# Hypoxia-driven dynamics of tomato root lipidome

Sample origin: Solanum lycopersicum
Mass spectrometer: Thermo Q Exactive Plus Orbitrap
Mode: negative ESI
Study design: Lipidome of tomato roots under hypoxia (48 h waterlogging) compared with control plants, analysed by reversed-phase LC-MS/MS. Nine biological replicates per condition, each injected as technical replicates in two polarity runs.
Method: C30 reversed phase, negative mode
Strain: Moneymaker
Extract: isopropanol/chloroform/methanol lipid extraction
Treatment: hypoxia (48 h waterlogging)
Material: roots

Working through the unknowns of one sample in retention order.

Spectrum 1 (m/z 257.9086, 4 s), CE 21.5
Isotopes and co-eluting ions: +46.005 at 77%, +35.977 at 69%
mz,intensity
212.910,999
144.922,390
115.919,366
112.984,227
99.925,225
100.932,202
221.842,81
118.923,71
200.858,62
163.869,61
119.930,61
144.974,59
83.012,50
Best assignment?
Likely inorganic or metal-containing ion. (p = 0.80)

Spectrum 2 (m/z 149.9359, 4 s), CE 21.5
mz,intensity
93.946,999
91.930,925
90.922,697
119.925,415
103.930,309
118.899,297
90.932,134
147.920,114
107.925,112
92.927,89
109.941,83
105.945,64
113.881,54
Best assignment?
Likely inorganic or metal-containing ion. (p = 0.80)

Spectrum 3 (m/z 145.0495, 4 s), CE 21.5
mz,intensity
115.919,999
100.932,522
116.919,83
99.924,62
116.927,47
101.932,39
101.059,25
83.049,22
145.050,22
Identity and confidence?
Likely inorganic or metal-containing ion. (p = 0.80) The spectrum may be mixed.

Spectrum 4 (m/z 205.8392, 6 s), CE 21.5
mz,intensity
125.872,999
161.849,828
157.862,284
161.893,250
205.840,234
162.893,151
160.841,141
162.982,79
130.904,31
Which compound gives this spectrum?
Likely inorganic or metal-containing ion. (p = 0.80)

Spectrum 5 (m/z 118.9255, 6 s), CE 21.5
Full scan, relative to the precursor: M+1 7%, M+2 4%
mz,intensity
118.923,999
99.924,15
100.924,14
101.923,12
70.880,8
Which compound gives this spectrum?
Likely inorganic or metal-containing ion. (p = 0.65)

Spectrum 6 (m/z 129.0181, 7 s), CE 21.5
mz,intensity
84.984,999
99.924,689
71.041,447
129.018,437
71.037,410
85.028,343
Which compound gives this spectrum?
Likely inorganic or metal-containing ion. A better scan would help confirm this. (p = 0.78) The spectrum may be mixed.

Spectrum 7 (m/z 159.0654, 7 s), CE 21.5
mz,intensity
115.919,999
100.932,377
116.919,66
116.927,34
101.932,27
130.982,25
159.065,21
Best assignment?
Likely inorganic or metal-containing ion. (p = 0.80) The spectrum may be mixed.

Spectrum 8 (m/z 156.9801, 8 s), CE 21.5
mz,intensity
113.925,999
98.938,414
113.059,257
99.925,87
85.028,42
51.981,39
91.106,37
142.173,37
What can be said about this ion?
Likely inorganic or metal-containing ion. (p = 0.80) The spectrum may be mixed.

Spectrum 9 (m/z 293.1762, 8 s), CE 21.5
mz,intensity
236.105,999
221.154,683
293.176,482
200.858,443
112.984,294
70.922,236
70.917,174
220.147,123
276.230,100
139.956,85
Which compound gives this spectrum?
Likely formula C17H26O4 ([M-H]-, ion C17H25O4-). A better scan would help confirm this. (p = 0.90) The spectrum may be mixed.
Annotated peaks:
  220.147: C14H20O2-•
  221.154: C14H21O2- (loss of C3H4O2)
  236.105: C13H16O4-•
  293.176: C17H25O4- (precursor)

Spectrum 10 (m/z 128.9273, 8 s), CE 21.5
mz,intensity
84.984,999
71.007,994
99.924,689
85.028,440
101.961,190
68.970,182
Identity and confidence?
Likely inorganic or metal-containing ion. A better scan would help confirm this. (p = 0.78) The spectrum may be mixed.

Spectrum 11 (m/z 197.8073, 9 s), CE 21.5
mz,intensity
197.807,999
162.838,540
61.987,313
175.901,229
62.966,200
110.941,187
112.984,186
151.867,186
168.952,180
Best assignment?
Likely inorganic or metal-containing ion. (p = 0.65)

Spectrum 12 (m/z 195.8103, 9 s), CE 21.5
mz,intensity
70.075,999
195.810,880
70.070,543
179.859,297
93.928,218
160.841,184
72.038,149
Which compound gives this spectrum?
Likely inorganic or metal-containing ion. A better scan would help confirm this. (p = 0.78)

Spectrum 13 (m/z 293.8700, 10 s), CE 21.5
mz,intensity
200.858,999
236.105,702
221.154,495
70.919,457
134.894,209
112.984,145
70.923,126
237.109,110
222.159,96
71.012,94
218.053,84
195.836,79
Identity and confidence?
Likely inorganic or metal-containing ion. (p = 0.80) The spectrum may be mixed.

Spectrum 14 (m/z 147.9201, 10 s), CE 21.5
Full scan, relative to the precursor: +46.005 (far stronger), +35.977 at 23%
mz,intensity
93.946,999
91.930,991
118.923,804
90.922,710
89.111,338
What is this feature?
Likely inorganic or metal-containing ion. (p = 0.80)

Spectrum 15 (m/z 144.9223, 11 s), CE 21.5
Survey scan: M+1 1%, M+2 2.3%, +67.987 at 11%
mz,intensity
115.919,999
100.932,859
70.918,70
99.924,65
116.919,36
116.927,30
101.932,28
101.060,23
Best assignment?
Likely inorganic or metal-containing ion. (p = 0.80)

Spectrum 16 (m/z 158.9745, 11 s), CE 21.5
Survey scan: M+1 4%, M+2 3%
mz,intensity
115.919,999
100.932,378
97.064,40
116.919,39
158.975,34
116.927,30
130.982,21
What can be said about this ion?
Likely inorganic or metal-containing ion. (p = 0.80)
